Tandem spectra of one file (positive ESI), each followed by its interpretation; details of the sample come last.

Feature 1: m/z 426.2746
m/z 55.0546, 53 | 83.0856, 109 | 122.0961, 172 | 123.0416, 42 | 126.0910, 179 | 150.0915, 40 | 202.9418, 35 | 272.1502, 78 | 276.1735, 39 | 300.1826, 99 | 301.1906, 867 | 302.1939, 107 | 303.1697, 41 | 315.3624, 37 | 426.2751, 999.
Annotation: Ion formula probably C25H36N3O3+. Eluted at 249 s.
Assigned peaks: 55.0546 = C4H7+; 83.0856 = C6H11+; 122.0961 = C8H12N+; 126.0910 = C7H12NO+; 150.0915 = C9H12NO+; 276.1735 = C20H22N+ (loss of C5H14N2O3); 300.1826 = C18H24N2O2+•; 301.1906 = C18H25N2O2+ (loss of C7H11NO); 303.1697 = C17H23N2O3+ (loss of C8H13N); 426.2751 = C25H36N3O3+ precursor

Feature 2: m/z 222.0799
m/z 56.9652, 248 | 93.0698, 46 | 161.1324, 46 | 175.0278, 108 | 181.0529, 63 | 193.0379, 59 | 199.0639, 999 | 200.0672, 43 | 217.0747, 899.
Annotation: Probably not a sample metabolite as such: calcium adduct ion, CaC10H16NO2+. Eluted at 271 s.

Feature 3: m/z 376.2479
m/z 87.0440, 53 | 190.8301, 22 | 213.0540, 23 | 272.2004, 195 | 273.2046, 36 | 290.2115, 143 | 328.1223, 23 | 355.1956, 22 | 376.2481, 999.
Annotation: Ion formula probably C22H34NO4+. Eluted at 247 s.
Assigned peaks: 87.0440 = C4H7O2+; 272.2004 = C18H26NO+ (loss of C4H8O3); 290.2115 = C18H28NO2+ (loss of C4H6O2); 376.2481 = C22H34NO4+ precursor

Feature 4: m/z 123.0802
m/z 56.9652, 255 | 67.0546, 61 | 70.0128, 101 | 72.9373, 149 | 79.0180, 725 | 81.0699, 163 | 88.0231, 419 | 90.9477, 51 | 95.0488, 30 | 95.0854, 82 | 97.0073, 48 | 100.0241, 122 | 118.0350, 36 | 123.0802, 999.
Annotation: Ion C8H11O+, likely [M+H]+ of C8H10O; structure open. Eluted at 252 s.

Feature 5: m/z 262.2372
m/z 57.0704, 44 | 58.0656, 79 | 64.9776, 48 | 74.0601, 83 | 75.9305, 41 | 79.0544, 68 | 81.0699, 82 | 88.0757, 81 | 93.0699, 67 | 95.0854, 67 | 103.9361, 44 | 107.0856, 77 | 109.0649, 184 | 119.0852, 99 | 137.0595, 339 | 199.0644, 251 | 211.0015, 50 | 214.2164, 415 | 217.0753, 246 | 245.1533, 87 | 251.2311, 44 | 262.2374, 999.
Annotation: Ion formula probably C14H32NO3+. Eluted at 264 s.
Ranked candidates for C14H32NO3 [M]+: 0.11 CCCCCCCCCC[N+](CO)(CO)CCO (in silico); 0.06 CCCCCCCCCC[N+](O)(CCO)CCO (in silico); 0.83 not listed
Assigned peaks: 57.0704 = C4H9+; 58.0656 = C3H8N+; 74.0601 = C3H8NO+ (loss of C11H24O2); 79.0544 = C6H7+ (loss of C8H25NO3); 81.0699 = C6H9+ (loss of C8H23NO3); 88.0757 = C4H10NO+ (loss of C10H22O2); 93.0699 = C7H9+ (loss of C7H23NO3); 95.0854 = C7H11+ (loss of C7H21NO3); 107.0856 = C8H11+ (loss of C6H21NO3); 109.0649 = C7H9O+ (loss of C7H23NO2); 119.0852 = C9H11+ (loss of C5H21NO3); 214.2164 = C13H28NO+ (loss of CH4O2); 262.2374 = C14H32NO3+ precursor

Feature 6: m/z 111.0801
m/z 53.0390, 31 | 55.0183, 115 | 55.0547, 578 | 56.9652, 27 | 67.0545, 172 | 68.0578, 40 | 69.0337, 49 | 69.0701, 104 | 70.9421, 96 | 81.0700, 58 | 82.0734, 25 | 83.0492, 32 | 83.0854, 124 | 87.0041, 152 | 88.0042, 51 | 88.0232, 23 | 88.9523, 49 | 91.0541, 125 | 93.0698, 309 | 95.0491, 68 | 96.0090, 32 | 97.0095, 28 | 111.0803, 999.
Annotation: Ion C7H11O+, likely [M+H]+ of C7H10O; structure open. Eluted at 271 s.
Assigned peaks: 53.0390 = C4H5+ (loss of C3H6O); 55.0183 = C3H3O+ (loss of C4H8); 55.0547 = C4H7+ (loss of C3H4O); 67.0545 = C5H7+ (loss of C2H4O); 69.0337 = C4H5O+ (loss of C3H6); 69.0701 = C5H9+ (loss of C2H2O); 81.0700 = C6H9+ (loss of CH2O); 83.0492 = C5H7O+ (loss of C2H4); 83.0854 = C6H11+ (loss of CO); 93.0698 = C7H9+ (loss of H2O); 95.0491 = C6H7O+ (loss of CH4); 111.0803 = C7H11O+ precursor

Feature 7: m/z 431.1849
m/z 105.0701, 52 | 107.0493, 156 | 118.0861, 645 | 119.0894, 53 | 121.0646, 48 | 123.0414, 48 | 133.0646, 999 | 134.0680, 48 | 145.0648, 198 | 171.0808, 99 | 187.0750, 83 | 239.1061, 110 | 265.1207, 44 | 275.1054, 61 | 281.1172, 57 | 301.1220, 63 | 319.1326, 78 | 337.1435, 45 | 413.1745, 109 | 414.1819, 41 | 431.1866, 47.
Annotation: Composition C27H27O5+; not identified further. This scan alone may not settle the call. Eluted at 247 s.
Assigned peaks: 105.0701 = C8H9+; 107.0493 = C7H7O+; 121.0646 = C8H9O+; 133.0646 = C9H9O+; 145.0648 = C10H9O+; 171.0808 = C12H11O+; 187.0750 = C12H11O2+; 239.1061 = C16H15O2+ (loss of C11H12O3); 275.1054 = C19H15O2+ (loss of C8H12O3); 281.1172 = C18H17O3+ (loss of C9H10O2); 301.1220 = C21H17O2+ (loss of C6H10O3); 319.1326 = C21H19O3+ (loss of C6H8O2); 337.1435 = C21H21O4+ (loss of C6H6O); 413.1745 = C27H25O4+ (loss of H2O); 431.1866 = C27H27O5+ precursor

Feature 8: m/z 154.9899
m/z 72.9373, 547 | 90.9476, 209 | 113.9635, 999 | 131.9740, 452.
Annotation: Likely inorganic or metal-containing ion. Eluted at 259 s.

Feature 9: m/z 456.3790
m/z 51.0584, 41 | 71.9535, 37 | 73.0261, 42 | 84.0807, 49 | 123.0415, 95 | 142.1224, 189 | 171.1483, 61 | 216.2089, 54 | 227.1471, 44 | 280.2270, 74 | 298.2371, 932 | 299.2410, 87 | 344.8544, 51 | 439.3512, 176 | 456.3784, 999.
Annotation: Ion C25H50N3O4+, likely [M+H]+ of C25H49N3O4; structure open. Likely class: Fatty Acyls. Eluted at 259 s.
Assigned peaks: 84.0807 = C5H10N+; 142.1224 = C8H16NO+; 171.1483 = C9H19N2O+; 280.2270 = C17H30NO2+ (loss of C8H20N2O2); 298.2371 = C17H32NO3+ (loss of C8H18N2O); 439.3512 = C25H47N2O4+ (loss of NH3); 456.3784 = C25H50N3O4+ precursor

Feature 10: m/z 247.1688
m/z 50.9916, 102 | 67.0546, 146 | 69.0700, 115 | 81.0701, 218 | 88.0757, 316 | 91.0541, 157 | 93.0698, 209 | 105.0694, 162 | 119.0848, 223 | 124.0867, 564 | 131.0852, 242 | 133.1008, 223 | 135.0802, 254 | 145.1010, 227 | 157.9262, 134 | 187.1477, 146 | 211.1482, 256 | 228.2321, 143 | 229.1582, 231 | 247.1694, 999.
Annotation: Composition C16H23O2+; not identified further. Eluted at 260 s.
Assigned peaks: 67.0546 = C5H7+ (loss of C11H16O2); 69.0700 = C5H9+ (loss of C11H14O2); 81.0701 = C6H9+ (loss of C10H14O2); 91.0541 = C7H7+ (loss of C9H16O2); 93.0698 = C7H9+ (loss of C9H14O2); 105.0694 = C8H9+ (loss of C8H14O2); 119.0848 = C9H11+ (loss of C7H12O2); 131.0852 = C10H11+ (loss of C6H12O2); 133.1008 = C10H13+ (loss of C6H10O2); 135.0802 = C9H11O+ (loss of C7H12O); 145.1010 = C11H13+ (loss of C5H10O2); 187.1477 = C14H19+ (loss of C2H4O2); 211.1482 = C16H19+ (loss of 2 H2O); 229.1582 = C16H21O+ (loss of H2O); 247.1694 = C16H23O2+ precursor

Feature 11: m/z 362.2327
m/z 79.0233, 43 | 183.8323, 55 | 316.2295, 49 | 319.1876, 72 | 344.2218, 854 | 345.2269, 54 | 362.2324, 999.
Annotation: Composition C21H32NO4+; not identified further. This scan alone may not settle the call. Eluted at 245 s.
Assigned peaks: 344.2218 = C21H30NO3+ (loss of H2O); 362.2324 = C21H32NO4+ precursor

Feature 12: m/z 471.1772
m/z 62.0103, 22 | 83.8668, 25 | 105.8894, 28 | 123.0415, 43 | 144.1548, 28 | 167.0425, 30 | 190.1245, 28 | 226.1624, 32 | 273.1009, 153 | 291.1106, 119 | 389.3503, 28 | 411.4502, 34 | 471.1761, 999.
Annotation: Composition C27H28NaO6+; not identified further. This ion alone may not settle the call. Eluted at 248 s.

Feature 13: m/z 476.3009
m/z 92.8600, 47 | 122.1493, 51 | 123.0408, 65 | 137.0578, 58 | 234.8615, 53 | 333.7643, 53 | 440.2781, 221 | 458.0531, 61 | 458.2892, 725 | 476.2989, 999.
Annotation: Composition C27H42NO6+; not identified further. This scan alone may not settle the call. Eluted at 267 s.
Assigned peaks: 440.2781 = C27H38NO4+ (loss of 2 H2O); 458.2892 = C27H40NO5+ (loss of H2O); 476.2989 = C27H42NO6+ precursor

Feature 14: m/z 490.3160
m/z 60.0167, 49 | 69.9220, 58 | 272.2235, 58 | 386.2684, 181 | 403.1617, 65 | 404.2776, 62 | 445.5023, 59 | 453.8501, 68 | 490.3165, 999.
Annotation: Ion formula probably C28H44NO6+. This scan alone may not settle the call. Eluted at 268 s.

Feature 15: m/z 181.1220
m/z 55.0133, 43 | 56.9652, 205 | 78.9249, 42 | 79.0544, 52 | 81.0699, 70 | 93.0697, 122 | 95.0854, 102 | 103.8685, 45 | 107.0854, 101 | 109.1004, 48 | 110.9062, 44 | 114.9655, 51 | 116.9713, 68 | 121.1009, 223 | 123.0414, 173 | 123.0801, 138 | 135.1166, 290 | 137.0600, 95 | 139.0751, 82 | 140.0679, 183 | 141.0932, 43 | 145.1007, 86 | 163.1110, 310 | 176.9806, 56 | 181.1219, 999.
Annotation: Tentatively Dihydroactinidiolide, CC1(C)CCCC2(C)OC(=O)C=C12 (C11H16O2, [M+H]+). Likely class: Benzofurans. Eluted at 262 s.
Ranked candidates for C11H16O2 [M+H]+: 0.63 Dihydroactinidiolide, CC1(C)CCCC2(C)OC(=O)C=C12; 0.07 3,4-dimethyl-1-oxaspiro[4.5]dec-3-en-2-one, CC1=C(C)C2(CCCCC2)OC1=O; 0.03 CC1=C(C)C2(C)CC(=O)OC2(C)C1; 0.27 not listed
Assigned peaks: 79.0544 = C6H7+ (loss of C5H10O2); 81.0699 = C6H9+ (loss of C5H8O2); 93.0697 = C7H9+ (loss of C4H8O2); 95.0854 = C7H11+ (loss of C4H6O2); 107.0854 = C8H11+ (loss of C3H6O2); 109.1004 = C8H13+ (loss of C3H4O2); 121.1009 = C9H13+ (loss of C2H4O2); 123.0801 = C8H11O+ (loss of C3H6O); 135.1166 = C10H15+ (loss of CH2O2); 137.0600 = C8H9O2+ (loss of C3H8); 139.0751 = C8H11O2+ (loss of C3H6); 145.1007 = C11H13+ (loss of 2 H2O); 163.1110 = C11H15O+ (loss of H2O); 181.1219 = C11H17O2+ precursor

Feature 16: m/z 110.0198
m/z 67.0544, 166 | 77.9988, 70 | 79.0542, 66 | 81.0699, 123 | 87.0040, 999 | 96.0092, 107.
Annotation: No annotation. Eluted at 260 s.

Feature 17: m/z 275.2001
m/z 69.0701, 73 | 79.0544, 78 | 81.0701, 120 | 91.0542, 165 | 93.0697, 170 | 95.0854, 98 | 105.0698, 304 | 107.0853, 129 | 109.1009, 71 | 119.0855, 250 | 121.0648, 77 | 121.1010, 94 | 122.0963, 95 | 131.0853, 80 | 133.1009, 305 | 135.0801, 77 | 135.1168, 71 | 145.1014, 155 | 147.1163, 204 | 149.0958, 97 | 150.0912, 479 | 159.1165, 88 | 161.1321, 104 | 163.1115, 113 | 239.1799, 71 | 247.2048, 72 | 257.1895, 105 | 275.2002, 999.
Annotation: Composition C18H27O2+; not identified further. Eluted at 263 s.
Assigned peaks: 69.0701 = C5H9+; 79.0544 = C6H7+ (loss of C12H20O2); 81.0701 = C6H9+ (loss of C12H18O2); 91.0542 = C7H7+ (loss of C11H20O2); 93.0697 = C7H9+ (loss of C11H18O2); 95.0854 = C7H11+ (loss of C11H16O2); 105.0698 = C8H9+ (loss of C10H18O2); 107.0853 = C8H11+ (loss of C10H16O2); 109.1009 = C8H13+ (loss of C10H14O2); 119.0855 = C9H11+ (loss of C9H16O2); 121.0648 = C8H9O+ (loss of C10H18O); 121.1010 = C9H13+ (loss of C9H14O2); 131.0853 = C10H11+ (loss of C8H16O2); 133.1009 = C10H13+ (loss of C8H14O2); 135.0801 = C9H11O+ (loss of C9H16O); 135.1168 = C10H15+ (loss of C8H12O2); 145.1014 = C11H13+ (loss of C7H14O2); 147.1163 = C11H15+ (loss of C7H12O2); 149.0958 = C10H13O+ (loss of C8H14O); 159.1165 = C12H15+ (loss of C6H12O2); 161.1321 = C12H17+ (loss of C6H10O2); 163.1115 = C11H15O+ (loss of C7H12O); 239.1799 = C18H23+ (loss of 2 H2O); 247.2048 = C17H27O+ (loss of CO); 257.1895 = C18H25O+ (loss of H2O); 275.2002 = C18H27O2+ precursor

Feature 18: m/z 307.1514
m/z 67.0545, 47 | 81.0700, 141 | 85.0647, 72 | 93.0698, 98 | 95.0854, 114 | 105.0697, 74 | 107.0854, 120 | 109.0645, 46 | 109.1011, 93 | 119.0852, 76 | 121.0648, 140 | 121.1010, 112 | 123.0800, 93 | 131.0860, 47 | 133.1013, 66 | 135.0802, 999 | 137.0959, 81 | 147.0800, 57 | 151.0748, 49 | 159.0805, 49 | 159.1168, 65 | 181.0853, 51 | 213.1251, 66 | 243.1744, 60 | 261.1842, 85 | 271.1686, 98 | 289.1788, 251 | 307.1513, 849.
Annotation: Ion C15H24NaO5+, likely [M+Na]+ of C15H24O5; structure open. Eluted at 249 s.
Assigned peaks: 67.0545 = C5H7+; 81.0700 = C6H9+; 85.0647 = C5H9O+; 93.0698 = C7H9+; 95.0854 = C7H11+; 105.0697 = C8H9+; 107.0854 = C8H11+; 109.0645 = C7H9O+ (loss of C8H15NaO4); 109.1011 = C8H13+ (loss of C7H11NaO5); 119.0852 = C9H11+ (loss of C6H13NaO5); 121.0648 = C8H9O+ (loss of C7H15NaO4); 121.1010 = C9H13+ (loss of C6H11NaO5); 123.0800 = C8H11O+ (loss of C7H13NaO4); 131.0860 = C10H11+ (loss of C5H13NaO5); 133.1013 = C10H13+ (loss of C5H11NaO5); 135.0802 = C9H11O+ (loss of C6H13NaO4); 137.0959 = C9H13O+ (loss of C6H11NaO4); 147.0800 = C10H11O+ (loss of C5H13NaO4); 151.0748 = C9H11O2+ (loss of C6H13NaO3); 159.0805 = C11H11O+ (loss of C4H13NaO4); 159.1168 = C12H15+ (loss of C3H9NaO5); 181.0853 = C10H13O3+ (loss of C5H11NaO2); 213.1251 = C13H18NaO+ (loss of C2H6O4); 307.1513 = C15H24NaO5+ precursor

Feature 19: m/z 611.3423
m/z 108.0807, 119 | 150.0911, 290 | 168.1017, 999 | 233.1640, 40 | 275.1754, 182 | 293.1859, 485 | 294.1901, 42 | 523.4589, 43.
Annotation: Ion C33H47N4O7+, likely [M+H]+ of C33H46N4O7; structure open. Likely class: Tetrapyrroles and derivatives. This scan alone may not settle the call. Eluted at 270 s.
Assigned peaks: 108.0807 = C7H10N+; 150.0911 = C9H12NO+; 168.1017 = C9H14NO2+; 233.1640 = C14H21N2O+; 275.1754 = C16H23N2O2+; 293.1859 = C16H25N2O3+

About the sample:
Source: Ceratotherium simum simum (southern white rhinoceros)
Acquired on: Q Exactive
Preparation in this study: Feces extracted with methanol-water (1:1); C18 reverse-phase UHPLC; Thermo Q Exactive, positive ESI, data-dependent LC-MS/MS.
Run details: material: feces; sex: female; extract: methanol-water (1:1); setting: zoo; latitude and longitude as deposited: 32.88 N, 117.23 W; health: healthy; method: C18 reverse phase, positive ESI, Q Exactive
Title: SD Zoo - Rhino fecal samples 2019
Tags: Rhino, fecal
